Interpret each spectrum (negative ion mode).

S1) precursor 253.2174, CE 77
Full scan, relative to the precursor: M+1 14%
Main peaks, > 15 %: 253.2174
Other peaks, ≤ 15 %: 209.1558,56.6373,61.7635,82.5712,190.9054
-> Ion formula C16H29O2-; adduct and structure open. This scan alone may not settle the call. Retention time: 5.6 min.

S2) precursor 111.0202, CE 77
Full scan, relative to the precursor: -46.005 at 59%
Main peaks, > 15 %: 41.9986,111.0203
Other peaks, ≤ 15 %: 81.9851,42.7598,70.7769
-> Ion formula C4H3N2O2-; adduct and structure open. This scan alone may not settle the call. Retention time: 5.6 min.
Peak formulas, by exact mass: m/z 111.0203 C4H3N2O2- precursor | m/z 41.9986 CNO- (loss of C3H3NO)

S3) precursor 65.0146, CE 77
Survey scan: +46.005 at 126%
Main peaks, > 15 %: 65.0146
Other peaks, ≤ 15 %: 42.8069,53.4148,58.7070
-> Tentative composition C3HN2-. This scan alone may not settle the call. Retention time: 5.5 min.

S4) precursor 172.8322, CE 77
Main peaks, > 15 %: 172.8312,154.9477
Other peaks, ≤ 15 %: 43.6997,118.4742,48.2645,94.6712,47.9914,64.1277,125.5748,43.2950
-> Likely inorganic or metal-containing ion. This scan alone may not settle the call. Retention time: 5.6 min.

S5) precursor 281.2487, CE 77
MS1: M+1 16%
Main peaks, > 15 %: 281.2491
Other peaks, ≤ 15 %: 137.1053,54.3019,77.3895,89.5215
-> Ion formula C18H33O2-; adduct and structure open. This scan alone may not settle the call. Retention time: 5.6 min.

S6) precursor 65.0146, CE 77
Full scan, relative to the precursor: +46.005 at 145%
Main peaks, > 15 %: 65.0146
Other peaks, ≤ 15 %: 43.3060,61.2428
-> Ion formula C3HN2-; adduct and structure open. This scan alone may not settle the call. Retention time: 5.6 min.

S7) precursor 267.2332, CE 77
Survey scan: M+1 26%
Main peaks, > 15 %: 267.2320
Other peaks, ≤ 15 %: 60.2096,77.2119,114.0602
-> Tentative composition C17H31O2-. This scan alone may not settle the call. Retention time: 5.6 min.

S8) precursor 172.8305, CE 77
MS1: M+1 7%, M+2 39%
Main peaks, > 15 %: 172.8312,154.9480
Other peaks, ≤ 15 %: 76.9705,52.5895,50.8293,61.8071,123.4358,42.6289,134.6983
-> Likely inorganic or metal-containing ion. This scan alone may not settle the call. Retention time: 5.6 min.

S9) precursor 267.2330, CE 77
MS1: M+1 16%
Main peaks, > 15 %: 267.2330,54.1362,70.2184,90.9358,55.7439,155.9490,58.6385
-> Ion formula C17H31O2-; adduct and structure open. This scan alone may not settle the call. Retention time: 5.6 min.

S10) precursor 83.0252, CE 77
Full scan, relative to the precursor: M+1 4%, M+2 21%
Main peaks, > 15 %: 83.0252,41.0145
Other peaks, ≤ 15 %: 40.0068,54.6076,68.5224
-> C3H3N2O-; most likely C3H4N2O as [M-H]-. No structure assigned. Retention time: 5.6 min.
Chance of each structure for C3H4N2O [M-H]-: N-cyanoacetamide, CC(=O)NC#N: 0.45 | other: 0.55

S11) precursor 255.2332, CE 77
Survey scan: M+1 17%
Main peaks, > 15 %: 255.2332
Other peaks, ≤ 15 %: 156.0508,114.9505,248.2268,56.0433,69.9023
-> Ion formula C16H31O2-; adduct and structure open. Retention time: 5.6 min.

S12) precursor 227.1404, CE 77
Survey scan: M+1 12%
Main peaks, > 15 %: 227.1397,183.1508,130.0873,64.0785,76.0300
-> Tentatively Pro-ile, CCC(C)C(NC(=O)C1CCCN1)C(=O)O or a related isomer (C11H20N2O3, [M-H]-). Retention time: 5.6 min.
Peak formulas, by exact mass: m/z 227.1397 C11H19N2O3- precursor | m/z 183.1508 C10H19N2O- (loss of CO2) | m/z 130.0873 C6H12NO2- (loss of C5H7NO)
Chance of each structure for C11H20N2O3 [M-H]-: Pro-ile, CCC(C)C(NC(=O)C1CCCN1)C(=O)O: 0.60 | other: 0.40

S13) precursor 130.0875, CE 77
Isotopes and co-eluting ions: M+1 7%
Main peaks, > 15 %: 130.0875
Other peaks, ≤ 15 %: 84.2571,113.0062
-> Ion formula C6H12NO2-; adduct and structure open. This scan alone may not settle the call. Retention time: 5.6 min.

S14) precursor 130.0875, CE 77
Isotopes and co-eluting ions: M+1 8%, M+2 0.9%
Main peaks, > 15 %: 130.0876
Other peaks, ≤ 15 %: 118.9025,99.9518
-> Ion formula C6H12NO2-; adduct and structure open. This scan alone may not settle the call. Retention time: 5.6 min.

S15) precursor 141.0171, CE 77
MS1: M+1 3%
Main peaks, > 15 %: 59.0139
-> Tentative composition C4H6NaO4-. Another ion of the same compound would help confirm this. Retention time: 5.6 min.
Peak formulas, by exact mass: m/z 59.0139 C2H3O2- (loss of C2H3NaO2)

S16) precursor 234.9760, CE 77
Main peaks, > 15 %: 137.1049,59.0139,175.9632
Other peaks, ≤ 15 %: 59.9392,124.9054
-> Likely inorganic or metal-containing ion. This scan alone may not settle the call. The spectrum may be mixed. Retention time: 5.6 min.

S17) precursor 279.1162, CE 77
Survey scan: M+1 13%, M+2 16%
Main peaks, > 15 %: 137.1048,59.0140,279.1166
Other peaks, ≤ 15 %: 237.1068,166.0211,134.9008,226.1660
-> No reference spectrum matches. No formula scored well. Neutral losses: C2H2O to 237.1068. Retention time: 5.6 min.

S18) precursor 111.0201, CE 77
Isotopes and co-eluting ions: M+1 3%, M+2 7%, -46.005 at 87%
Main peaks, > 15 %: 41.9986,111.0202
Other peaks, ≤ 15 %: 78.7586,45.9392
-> Ion formula C4H3N2O2-; adduct and structure open. This scan alone may not settle the call. Retention time: 5.6 min.
Peak formulas, by exact mass: m/z 111.0202 C4H3N2O2- precursor | m/z 41.9986 CNO- (loss of C3H3NO)

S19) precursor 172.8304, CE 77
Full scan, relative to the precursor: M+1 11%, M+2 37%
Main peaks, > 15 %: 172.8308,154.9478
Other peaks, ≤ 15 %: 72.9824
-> Likely inorganic or metal-containing ion. This scan alone may not settle the call. Retention time: 5.6 min.

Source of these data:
Organism: Escherichia coli
Acquired on: Thermo Orbitrap Exploris 240
Preparation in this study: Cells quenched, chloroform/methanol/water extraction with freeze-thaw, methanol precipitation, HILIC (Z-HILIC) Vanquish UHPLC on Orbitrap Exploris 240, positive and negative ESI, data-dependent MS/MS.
Material: bacterial cell pellet
Time: 0 h
Strain: clinical isolate
Dose: 4x MIC
Study: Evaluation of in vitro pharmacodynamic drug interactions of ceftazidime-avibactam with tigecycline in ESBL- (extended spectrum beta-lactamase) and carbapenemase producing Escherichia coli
